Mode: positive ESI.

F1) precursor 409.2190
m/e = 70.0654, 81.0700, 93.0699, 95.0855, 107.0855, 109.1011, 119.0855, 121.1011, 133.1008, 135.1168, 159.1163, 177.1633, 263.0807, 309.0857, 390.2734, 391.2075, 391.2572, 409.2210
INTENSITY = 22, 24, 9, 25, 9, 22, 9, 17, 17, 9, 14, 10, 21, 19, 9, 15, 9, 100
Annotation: Ranked ion formulas (unconfirmed): C17H33N2O9+, score 0.27. Low-mass fragments fit 159.1163 C12H15+, 135.1168 C10H15+, 133.1008 C10H13+, 121.1011 C9H13+, 119.0855 C9H11+, 109.1011 C8H13+, 107.0855 C8H11+, 95.0855 C7H11+, 93.0699 C7H9+, 81.0700 C6H9+, 70.0654 C4H8N+. Elutes at 246 s.

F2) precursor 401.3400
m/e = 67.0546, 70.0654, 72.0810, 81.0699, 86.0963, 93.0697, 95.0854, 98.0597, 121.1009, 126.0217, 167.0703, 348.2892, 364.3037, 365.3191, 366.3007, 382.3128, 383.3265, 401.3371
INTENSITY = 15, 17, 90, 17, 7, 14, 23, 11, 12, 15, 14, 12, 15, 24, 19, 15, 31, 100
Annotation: Precursor loses 2 H2O to 365.3191. Low-mass fragments fit 121.1009 C9H13+, 98.0597 C5H8NO+, 95.0854 C7H11+, 93.0697 C7H9+, 86.0963 C5H12N+, 81.0699 C6H9+, 72.0810 C4H10N+, 70.0654 C4H8N+, 67.0546 C5H7+. Elutes at 246 s.

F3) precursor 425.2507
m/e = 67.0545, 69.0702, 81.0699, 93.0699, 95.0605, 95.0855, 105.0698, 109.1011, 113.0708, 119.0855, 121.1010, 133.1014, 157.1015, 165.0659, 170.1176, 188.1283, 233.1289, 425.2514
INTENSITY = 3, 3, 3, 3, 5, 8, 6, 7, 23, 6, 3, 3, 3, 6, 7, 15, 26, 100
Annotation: Ranked ion formulas (unconfirmed): C19H33N6O5+, score 0.09. Low-mass fragments fit 170.1176 C9H16NO2+, 157.1015 C12H13+, 133.1014 C10H13+, 121.1010 C9H13+, 119.0855 C9H11+, 113.0708 C5H9N2O+, 109.1011 C8H13+, 105.0698 C8H9+, 95.0855 C7H11+, 95.0605 C5H7N2+, 93.0699 C7H9+, 81.0699 C6H9+, 69.0702 C5H9+, 67.0545 C5H7+. Elutes at 246 s.

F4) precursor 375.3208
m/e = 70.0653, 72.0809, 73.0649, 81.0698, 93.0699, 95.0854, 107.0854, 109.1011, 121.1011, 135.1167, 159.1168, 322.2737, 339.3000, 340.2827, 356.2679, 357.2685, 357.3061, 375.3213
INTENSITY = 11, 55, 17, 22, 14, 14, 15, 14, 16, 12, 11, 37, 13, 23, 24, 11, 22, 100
annotation = C4H8N+, C4H10N+, C4H9O+, C6H9+, C7H9+, C7H11+, C8H11+, C8H13+, C9H13+, C10H15+, C12H15+, C20H36NO2+ loss of 2 H2O + NH3, C20H39N2O2+ loss of 2 H2O, -, -, -, -, C20H43N2O4+ precursor
Annotation: Ion C20H43N2O4+, likely [M+H]+ of C20H42N2O4; structure open. Elutes at 247 s.
Ranked candidates for C20H42N2O4 [M+H]+: NCCCCNC(=O)CCCCCCCC(O)C(O)CCCCCCO (in silico) (17%); not listed (83%)

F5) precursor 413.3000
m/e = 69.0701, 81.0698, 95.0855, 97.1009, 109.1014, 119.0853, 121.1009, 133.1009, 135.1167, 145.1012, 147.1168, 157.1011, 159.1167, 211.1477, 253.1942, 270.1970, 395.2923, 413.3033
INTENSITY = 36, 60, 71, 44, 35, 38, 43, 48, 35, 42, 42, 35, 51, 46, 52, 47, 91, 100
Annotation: Low-mass fragments fit 159.1167 C12H15+, 157.1011 C12H13+, 147.1168 C11H15+, 145.1012 C11H13+, 135.1167 C10H15+, 133.1009 C10H13+, 121.1009 C9H13+, 119.0853 C9H11+, 109.1014 C8H13+, 97.1009 C7H13+, 95.0855 C7H11+, 81.0698 C6H9+, 69.0701 C5H9+. Elutes at 247 s.

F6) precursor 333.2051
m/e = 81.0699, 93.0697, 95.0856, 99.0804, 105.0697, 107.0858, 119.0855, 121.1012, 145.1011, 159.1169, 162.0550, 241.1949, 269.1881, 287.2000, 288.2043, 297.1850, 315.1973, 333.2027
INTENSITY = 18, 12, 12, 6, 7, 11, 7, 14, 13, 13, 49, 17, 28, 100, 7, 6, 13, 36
annotation = C6H9+, C7H9+, C7H11+, C6H11O+, C8H9+, C8H11+, C9H11+, C9H13+, C11H13+ loss of C9H16O4, C12H15+ loss of C8H14O4, -, C18H25+ loss of C2H4O4, -, C19H27O2+ loss of CH2O2, -, C20H25O2+ loss of 2 H2O, -, C20H29O4+ precursor
Annotation: Ion C20H29O4+, likely [M+H]+ of C20H28O4; structure open. Elutes at 247 s.

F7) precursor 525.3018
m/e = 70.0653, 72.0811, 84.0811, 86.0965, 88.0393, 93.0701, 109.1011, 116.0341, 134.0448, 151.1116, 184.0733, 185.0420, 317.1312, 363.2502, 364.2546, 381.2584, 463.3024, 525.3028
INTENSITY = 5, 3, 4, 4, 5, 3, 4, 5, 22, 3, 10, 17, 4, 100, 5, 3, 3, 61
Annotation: Precursor loses C6H10O5 to 363.2502. Elutes at 248 s.

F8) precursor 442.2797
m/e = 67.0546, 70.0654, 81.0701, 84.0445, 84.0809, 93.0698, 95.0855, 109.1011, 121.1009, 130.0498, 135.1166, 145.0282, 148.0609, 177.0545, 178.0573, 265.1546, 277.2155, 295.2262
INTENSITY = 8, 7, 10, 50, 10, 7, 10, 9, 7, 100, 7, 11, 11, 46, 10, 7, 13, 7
annotation = C5H7+, C4H8N+, C6H9+, C4H6NO+, C5H10N+, C7H9+, C7H11+, C8H13+, C9H13+, C5H8NO3+, C10H15+, C9H5O2+, C5H10NO4+, C10H9O3+, -, -, C18H29O2+ loss of C5H11NO5, C18H31O3+ loss of C5H9NO4
Annotation: Tentative composition C23H40NO7+. Elutes at 248 s.

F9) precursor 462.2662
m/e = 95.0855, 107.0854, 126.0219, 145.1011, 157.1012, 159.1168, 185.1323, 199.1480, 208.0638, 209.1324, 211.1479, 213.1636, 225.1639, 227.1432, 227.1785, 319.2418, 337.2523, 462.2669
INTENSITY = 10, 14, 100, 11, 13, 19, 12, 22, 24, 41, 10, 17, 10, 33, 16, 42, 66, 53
annotation = C7H11+, C8H11+, C2H8NO3S+, C11H13+, C12H13+, C12H15+, C14H17+, C15H19+, C7H14NO4S+, C16H17+, C16H19+, C16H21+, C17H21+, C16H19O+, C17H23+, C24H31+ loss of C2H9NO4S, C24H33O+ loss of C2H7NO3S, C26H40NO4S+ precursor
Annotation: Tentative composition C26H40NO4S+. Elutes at 248 s.

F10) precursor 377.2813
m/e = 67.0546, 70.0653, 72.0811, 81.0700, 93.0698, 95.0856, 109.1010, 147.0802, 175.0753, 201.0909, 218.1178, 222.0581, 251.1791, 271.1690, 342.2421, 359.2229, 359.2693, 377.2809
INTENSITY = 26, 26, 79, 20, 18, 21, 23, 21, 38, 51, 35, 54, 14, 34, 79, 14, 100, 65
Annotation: Low-mass fragments fit 109.1010 C8H13+, 95.0856 C7H11+, 93.0698 C7H9+, 81.0700 C6H9+, 72.0811 C4H10N+, 70.0653 C4H8N+, 67.0546 C5H7+. Elutes at 249 s.

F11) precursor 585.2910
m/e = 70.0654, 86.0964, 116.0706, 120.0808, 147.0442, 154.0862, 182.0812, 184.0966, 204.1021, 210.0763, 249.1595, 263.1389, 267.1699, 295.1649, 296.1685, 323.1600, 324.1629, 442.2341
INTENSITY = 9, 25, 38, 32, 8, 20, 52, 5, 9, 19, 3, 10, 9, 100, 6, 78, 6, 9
annotation = C4H8N+, C5H12N+, C5H10NO2+, C8H10N+, C9H7O2+, C8H12NO2+, C9H12NO3+, C9H14NO3+, C12H14NO2+, C10H12NO4+, -, C14H19N2O3+, C14H23N2O3+, C15H23N2O4+, -, C16H23N2O5+, -, C24H32N3O5+ loss of C6H9NO3
Annotation: Ion C30H41N4O8+, likely [M+H]+ of C30H40N4O8; structure open. Elutes at 251 s.

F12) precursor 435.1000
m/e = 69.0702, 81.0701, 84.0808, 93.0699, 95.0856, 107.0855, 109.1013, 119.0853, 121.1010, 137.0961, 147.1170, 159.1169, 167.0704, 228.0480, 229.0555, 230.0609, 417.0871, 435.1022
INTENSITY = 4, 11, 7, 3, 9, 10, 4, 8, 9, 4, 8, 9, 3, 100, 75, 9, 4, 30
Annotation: Ranked ion formulas (unconfirmed): C23H19N2O5S+, score 0.30; C15H23N4O7S2+, score 0.17; C17H20N2NaO10+, score 0.14. Low-mass fragments fit 159.1169 C12H15+, 147.1170 C11H15+, 121.1010 C9H13+, 119.0853 C9H11+, 107.0855 C8H11+, 95.0856 C7H11+, 84.0808 C5H10N+, 81.0701 C6H9+. Elutes at 252 s.

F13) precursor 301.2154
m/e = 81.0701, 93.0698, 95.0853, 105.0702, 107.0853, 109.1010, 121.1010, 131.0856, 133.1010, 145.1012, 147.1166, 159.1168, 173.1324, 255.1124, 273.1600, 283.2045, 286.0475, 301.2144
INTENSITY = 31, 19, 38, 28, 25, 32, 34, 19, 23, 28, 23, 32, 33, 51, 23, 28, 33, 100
annotation = C6H9+, C7H9+, C7H11+, C8H9+ loss of C12H20O2, C8H11+ loss of C12H18O2, C8H13+ loss of C12H16O2, C9H13+ loss of C11H16O2, C10H11+ loss of C10H18O2, C10H13+ loss of C10H16O2, C11H13+ loss of C9H16O2, C11H15+ loss of C9H14O2, C12H15+ loss of C8H14O2, C13H17+ loss of C7H12O2, -, -, C20H27O+ loss of H2O, -, C20H29O2+ precursor
Annotation: Ion formula C20H29O2+; adduct and structure open. Elutes at 252 s.

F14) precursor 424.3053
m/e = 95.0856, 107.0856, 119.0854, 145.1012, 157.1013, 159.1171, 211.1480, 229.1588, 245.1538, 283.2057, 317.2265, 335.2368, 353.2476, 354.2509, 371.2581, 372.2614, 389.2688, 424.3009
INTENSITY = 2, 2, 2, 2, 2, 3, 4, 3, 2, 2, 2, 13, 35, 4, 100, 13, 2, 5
annotation = -, -, -, -, -, -, -, -, -, -, -, C24H31O+ loss of H11NO4, C24H33O2+ loss of H9NO3, -, C24H35O3+ loss of 2 H2O + NH3, -, -, C24H42NO5+ precursor
Annotation: Likely 3-Dehydrocholic acid, CC(CCC(=O)O)C1CCC2C3C(O)CC4CC(=O)CCC4(C)C3CC(O)C12C or a close isomer (C24H38O5, [M+NH4]+). Elutes at 253 s.
Ranked candidates for C24H38O5 [M+NH4]+: 3-Dehydrocholic acid, CC(CCC(=O)O)C1CCC2C3C(O)CC4CC(=O)CCC4(C)C3CC(O)C12C (39%); not listed (61%)

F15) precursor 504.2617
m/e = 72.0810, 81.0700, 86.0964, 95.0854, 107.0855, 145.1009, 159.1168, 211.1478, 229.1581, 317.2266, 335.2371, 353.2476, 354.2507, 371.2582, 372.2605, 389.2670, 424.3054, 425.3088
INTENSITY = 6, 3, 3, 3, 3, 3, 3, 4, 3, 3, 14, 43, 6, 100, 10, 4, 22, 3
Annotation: Tentative composition C24H42NO8S+. Elutes at 253 s.

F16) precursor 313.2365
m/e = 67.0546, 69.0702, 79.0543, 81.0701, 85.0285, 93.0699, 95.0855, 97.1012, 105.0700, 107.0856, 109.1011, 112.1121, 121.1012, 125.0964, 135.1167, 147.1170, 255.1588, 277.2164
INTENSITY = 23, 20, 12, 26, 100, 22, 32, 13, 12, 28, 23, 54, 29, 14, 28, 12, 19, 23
annotation = C5H7+, C5H9+, C6H7+, C6H9+, C4H5O2+, C7H9+, C7H11+, C7H13+, C8H9+, C8H11+, C8H13+, -, C9H13+ loss of C9H20O4, C8H13O+ loss of C10H20O3, C10H15+ loss of C8H18O4, C11H15+ loss of C7H18O4, C14H23O4+ loss of C4H10, C18H29O2+ loss of 2 H2O
Annotation: Ion C18H33O4+, likely [M+H]+ of C18H32O4; structure open. Elutes at 254 s.

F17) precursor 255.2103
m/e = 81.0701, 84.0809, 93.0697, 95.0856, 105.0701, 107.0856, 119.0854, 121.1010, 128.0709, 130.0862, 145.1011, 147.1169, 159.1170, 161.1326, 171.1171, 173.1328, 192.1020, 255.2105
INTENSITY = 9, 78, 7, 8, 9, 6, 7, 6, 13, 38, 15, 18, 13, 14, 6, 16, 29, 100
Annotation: Low-mass fragments fit 173.1328 C13H17+, 171.1171 C13H15+, 161.1326 C12H17+, 159.1170 C12H15+, 147.1169 C11H15+, 145.1011 C11H13+, 121.1010 C9H13+, 119.0854 C9H11+, 107.0856 C8H11+, 105.0701 C8H9+, 95.0856 C7H11+, 93.0697 C7H9+, 81.0701 C6H9+. Elutes at 254 s.

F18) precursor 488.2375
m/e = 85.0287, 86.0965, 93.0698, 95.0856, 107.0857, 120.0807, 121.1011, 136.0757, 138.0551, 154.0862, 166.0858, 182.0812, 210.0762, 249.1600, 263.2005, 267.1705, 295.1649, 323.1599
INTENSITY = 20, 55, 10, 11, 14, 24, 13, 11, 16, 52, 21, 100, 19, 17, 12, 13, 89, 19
annotation = C4H5O2+, C5H12N+, C7H9+, C7H11+, C8H11+, C8H10N+, C9H13+, C8H10NO+, C7H8NO2+, C8H12NO2+, C9H12NO2+, C9H12NO3+, C10H12NO4+, C14H21N2O2+, C17H27O2+, C14H23N2O3+, C15H23N2O4+ loss of C10H11NO3, C16H23N2O5+ loss of C9H11NO2
Annotation: Tentative composition C25H34N3O7+. Elutes at 254 s.

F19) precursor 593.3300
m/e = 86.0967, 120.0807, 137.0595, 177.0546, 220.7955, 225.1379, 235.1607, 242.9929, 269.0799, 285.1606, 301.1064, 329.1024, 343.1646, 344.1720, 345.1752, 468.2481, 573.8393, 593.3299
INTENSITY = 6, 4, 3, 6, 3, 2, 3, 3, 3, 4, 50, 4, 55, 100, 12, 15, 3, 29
annotation = C5H12N+, -, -, C10H9O3+, -, -, -, -, -, C17H21N2O2+, C17H17O5+, C18H17O6+, C19H23N2O4+, C19H24N2O4+•, -, C26H34N3O5+ loss of C7H11NO, -, C33H45N4O6+ precursor
Annotation: Ion C33H45N4O6+, likely [M+H]+ of C33H44N4O6; structure open. Elutes at 255 s.
Ranked candidates for C33H44N4O6 [M+H]+: CCC1=C(C)C(Cc2[nH]c(C=C3N=C(CC4NC(=O)C(C)C4CC)C(C)=C3CCC(=O)O)c(CCC(=O)O)c2C)NC1=O (in silico) (16%); not listed (84%)

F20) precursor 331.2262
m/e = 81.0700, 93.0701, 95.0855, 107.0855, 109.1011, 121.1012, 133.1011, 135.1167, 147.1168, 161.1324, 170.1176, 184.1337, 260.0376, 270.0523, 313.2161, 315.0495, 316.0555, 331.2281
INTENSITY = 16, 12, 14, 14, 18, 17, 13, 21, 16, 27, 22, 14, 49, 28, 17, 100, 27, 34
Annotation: Ion formula C21H31O3+; adduct and structure open. Elutes at 255 s.

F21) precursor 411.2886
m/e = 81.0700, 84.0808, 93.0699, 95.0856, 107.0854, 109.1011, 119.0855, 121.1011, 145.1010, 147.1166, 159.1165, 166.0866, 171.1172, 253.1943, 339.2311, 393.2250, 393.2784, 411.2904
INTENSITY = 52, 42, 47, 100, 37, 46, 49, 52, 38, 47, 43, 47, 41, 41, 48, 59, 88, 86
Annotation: Precursor loses H2O to 393.2784. Low-mass fragments fit 171.1172 C13H15+, 166.0866 C9H12NO2+, 159.1165 C12H15+, 147.1166 C11H15+, 145.1010 C11H13+, 121.1011 C9H13+, 119.0855 C9H11+, 109.1011 C8H13+, 107.0854 C8H11+, 95.0856 C7H11+, 93.0699 C7H9+, 84.0808 C5H10N+, 81.0700 C6H9+. Elutes at 255 s.

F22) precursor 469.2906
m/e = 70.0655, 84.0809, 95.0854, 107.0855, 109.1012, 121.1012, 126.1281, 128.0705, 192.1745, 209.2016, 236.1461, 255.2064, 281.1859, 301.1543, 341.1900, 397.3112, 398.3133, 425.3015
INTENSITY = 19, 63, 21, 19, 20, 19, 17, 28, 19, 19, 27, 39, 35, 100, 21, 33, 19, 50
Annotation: Precursor loses CO2 to 425.3015. Low-mass fragments fit 128.0705 C6H10NO2+, 126.1281 C8H16N+, 121.1012 C9H13+, 109.1012 C8H13+, 107.0855 C8H11+, 95.0854 C7H11+, 84.0809 C5H10N+, 70.0655 C4H8N+. Elutes at 257 s.

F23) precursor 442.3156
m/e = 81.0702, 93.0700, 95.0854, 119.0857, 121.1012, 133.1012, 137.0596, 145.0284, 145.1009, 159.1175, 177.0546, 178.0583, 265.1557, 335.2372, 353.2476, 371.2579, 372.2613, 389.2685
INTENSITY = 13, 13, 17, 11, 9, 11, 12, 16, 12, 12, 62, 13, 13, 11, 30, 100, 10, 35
annotation = C6H9+, C7H9+, C7H11+, C9H11+, C9H13+, C10H13+, C8H9O2+, C9H5O2+, C11H13+, C12H15+, C10H9O3+, -, -, -, C24H33O2+ loss of H11NO4, C24H35O3+ loss of H9NO3, -, C24H37O4+ loss of 2 H2O + NH3
Annotation: Tentatively alpha-Phocaecholic acid, CC(CC(O)C(=O)O)C1CCC2C3C(O)CC4CC(O)CCC4(C)C3CC(O)C12C or a related isomer (C24H40O6, [M+NH4]+). Elutes at 257 s.
Ranked candidates for C24H40O6 [M+NH4]+: alpha-Phocaecholic acid, CC(CC(O)C(=O)O)C1CCC2C3C(O)CC4CC(O)CCC4(C)C3CC(O)C12C (29%); CC(CC(O)C(=O)O)C1CC(O)C2C3C(O)CC4CC(O)CCC4(C)C3CCC12C (11%); 1b,3a,7b-Trihydroxy-5b-cholanoic acid, CC12CCC3C(C(O)CC4CC(O)CC(O)C43C)C1CCC2C(O)CCCC(=O)O (8%); CC(CCC(=O)O)C1CCC2C3C(O)CC4CC(O)CCC4(CO)C3CC(O)C12C (4%); CC(CCC(=O)O)C1(O)CCC2C3C(O)CC4CC(O)CCC4(C)C3CC(O)C21C (3%); not listed (45%)

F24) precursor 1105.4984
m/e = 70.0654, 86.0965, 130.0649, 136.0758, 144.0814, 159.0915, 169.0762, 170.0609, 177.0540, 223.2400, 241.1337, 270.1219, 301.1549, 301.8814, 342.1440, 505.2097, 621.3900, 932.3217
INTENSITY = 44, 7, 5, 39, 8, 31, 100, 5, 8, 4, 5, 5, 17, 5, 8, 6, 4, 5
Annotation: Low-mass fragments fit 159.0915 C10H11N2+, 144.0814 C10H10N+, 136.0758 C8H10NO+, 130.0649 C9H8N+, 86.0965 C5H12N+, 70.0654 C4H8N+. Elutes at 258 s.

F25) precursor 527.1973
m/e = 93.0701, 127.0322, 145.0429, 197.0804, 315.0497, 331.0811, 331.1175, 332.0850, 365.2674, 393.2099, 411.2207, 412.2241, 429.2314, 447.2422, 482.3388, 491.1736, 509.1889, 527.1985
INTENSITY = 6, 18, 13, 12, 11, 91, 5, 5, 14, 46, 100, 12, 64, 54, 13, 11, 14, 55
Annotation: Precursor loses H2O to 509.1889, SO3 to 447.2422. Low-mass fragments fit 93.0701 C7H9+. Elutes at 258 s.

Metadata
Species: Homo sapiens
Mass spectrometer: Q Exactive
Preparation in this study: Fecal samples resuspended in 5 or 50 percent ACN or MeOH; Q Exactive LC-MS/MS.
Material: feces
Extract: 50% acetonitrile
Project: Fecal characterization test dataset
MassIVE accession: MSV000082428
